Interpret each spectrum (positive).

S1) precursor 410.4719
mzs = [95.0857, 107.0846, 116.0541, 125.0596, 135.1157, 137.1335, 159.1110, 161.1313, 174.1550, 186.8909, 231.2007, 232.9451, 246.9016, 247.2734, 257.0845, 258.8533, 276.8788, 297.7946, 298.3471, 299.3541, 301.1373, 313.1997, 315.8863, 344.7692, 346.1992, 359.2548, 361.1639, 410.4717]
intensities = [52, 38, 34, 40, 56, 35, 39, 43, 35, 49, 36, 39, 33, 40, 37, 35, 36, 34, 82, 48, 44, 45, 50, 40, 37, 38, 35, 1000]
Ion formula probably C28H60N+. RT 526 s.

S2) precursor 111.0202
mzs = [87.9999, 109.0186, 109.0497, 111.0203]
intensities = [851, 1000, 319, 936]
Ion formula probably C2H8O3P+. A better scan would help confirm this. Much of the strong signal is not assigned to this ion. RT 530 s.

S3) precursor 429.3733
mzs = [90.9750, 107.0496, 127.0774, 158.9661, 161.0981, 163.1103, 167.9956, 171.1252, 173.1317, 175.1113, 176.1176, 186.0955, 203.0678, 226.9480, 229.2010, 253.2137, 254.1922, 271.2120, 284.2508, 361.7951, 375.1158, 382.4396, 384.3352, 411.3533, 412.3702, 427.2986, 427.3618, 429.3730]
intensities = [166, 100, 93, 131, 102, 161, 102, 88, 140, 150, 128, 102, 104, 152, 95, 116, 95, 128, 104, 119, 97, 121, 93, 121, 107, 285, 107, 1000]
Ion formula probably C29H49O2+. A better scan would help confirm this. RT 536 s.

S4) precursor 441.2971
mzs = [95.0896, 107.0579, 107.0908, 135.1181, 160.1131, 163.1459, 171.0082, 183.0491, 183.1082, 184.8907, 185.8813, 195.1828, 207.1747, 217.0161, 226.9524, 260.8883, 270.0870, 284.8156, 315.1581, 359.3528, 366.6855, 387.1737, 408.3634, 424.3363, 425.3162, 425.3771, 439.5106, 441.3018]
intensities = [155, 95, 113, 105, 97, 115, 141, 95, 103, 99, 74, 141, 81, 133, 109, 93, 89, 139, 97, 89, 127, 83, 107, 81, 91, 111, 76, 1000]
Small ions: 135.1181 C10H15+. Formula: undetermined. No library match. RT 542 s.

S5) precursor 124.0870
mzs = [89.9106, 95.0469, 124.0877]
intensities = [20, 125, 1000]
Ion C6H10N3+, likely [M+H]+ of C6H9N3; structure open. A better scan would help confirm this. Confidence 0.88. RT 543 s.
Ranked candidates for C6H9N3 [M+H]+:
2-amino-4,6-dimethylpyrimidine, Cc1cc(C)nc(N)n1 (0.45)
2,5-dimethylpyrimidin-4-amine, Cc1ncc(C)c(N)n1 (0.04)
other (0.51)

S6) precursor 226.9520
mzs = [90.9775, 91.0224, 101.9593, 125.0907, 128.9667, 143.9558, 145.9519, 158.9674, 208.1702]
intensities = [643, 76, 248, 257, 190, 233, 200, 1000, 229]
Likely inorganic or metal-containing ion. A better scan would help confirm this. Confidence 0.78. RT 548 s.

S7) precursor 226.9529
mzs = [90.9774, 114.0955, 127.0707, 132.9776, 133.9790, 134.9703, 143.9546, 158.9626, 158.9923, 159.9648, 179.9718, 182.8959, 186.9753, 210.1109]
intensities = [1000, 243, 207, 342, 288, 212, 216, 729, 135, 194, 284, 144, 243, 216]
Likely inorganic or metal-containing ion. A better scan would help confirm this. Confidence 0.78. RT 553 s.

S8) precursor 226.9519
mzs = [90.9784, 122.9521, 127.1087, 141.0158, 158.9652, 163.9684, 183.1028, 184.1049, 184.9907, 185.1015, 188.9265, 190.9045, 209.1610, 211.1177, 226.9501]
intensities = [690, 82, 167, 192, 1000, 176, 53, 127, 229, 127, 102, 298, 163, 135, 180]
Reads as salt cluster ion (C3HO4F3Na3+). A better scan would help confirm this. Confidence 0.95. RT 570 s.

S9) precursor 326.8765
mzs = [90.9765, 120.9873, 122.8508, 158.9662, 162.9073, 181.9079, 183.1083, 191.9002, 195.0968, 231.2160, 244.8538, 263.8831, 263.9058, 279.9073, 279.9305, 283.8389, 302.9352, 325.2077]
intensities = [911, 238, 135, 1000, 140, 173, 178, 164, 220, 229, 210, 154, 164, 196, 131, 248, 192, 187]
Likely inorganic or metal-containing ion. A better scan would help confirm this. Confidence 0.76. RT 572 s.

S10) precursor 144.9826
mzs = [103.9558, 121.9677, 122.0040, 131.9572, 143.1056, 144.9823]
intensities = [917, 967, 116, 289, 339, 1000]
Ion formula probably C5H2N2NaS+. A better scan would help confirm this. Much of the strong signal is not assigned to this ion. RT 573 s.

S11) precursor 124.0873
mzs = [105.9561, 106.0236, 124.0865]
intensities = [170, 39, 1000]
Ion formula probably C6H10N3+. A better scan would help confirm this. RT 582 s.

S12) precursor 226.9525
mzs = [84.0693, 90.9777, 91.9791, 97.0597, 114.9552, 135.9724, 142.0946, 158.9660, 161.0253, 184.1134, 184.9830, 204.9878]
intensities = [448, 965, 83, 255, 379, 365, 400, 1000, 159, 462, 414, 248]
Reads as salt cluster ion (C3HO4F3Na3+). A better scan would help confirm this. Confidence 0.95. RT 586 s.

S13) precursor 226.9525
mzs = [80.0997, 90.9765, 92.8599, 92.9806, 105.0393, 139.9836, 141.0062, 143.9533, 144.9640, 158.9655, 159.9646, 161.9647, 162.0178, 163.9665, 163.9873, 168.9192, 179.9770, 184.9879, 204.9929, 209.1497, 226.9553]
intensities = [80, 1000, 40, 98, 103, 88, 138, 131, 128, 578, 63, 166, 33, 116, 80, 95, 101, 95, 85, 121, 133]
Likely inorganic or metal-containing ion. Confidence 0.80. RT 588 s.

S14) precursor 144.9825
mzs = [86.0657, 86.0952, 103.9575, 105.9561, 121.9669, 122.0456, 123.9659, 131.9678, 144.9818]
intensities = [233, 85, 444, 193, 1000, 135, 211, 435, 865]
Ion formula probably C5H2N2NaS+. A better scan would help confirm this. Much of the strong signal is not assigned to this ion. RT 589 s.

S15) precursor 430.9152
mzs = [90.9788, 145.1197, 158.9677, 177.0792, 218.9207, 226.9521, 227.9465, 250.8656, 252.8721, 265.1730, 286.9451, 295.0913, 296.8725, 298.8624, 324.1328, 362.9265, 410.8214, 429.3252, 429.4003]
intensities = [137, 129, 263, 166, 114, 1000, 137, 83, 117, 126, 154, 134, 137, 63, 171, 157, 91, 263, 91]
Likely inorganic or metal-containing ion. A better scan would help confirm this. Confidence 0.77. RT 592 s.

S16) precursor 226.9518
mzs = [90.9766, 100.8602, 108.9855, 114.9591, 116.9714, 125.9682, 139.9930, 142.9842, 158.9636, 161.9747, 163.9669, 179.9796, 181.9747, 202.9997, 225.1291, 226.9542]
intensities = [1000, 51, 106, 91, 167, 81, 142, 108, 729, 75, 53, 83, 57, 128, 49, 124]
Likely inorganic or metal-containing ion. Confidence 0.80. RT 592 s.

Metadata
Organism or sample type: Homo sapiens
Acquired on: maXis
Treatment: personal products resumed
Material: skin swab, Foot
Time: week 9
Method: C18 positive ESI, maXis Q-TOF
Clinical group: healthy
Data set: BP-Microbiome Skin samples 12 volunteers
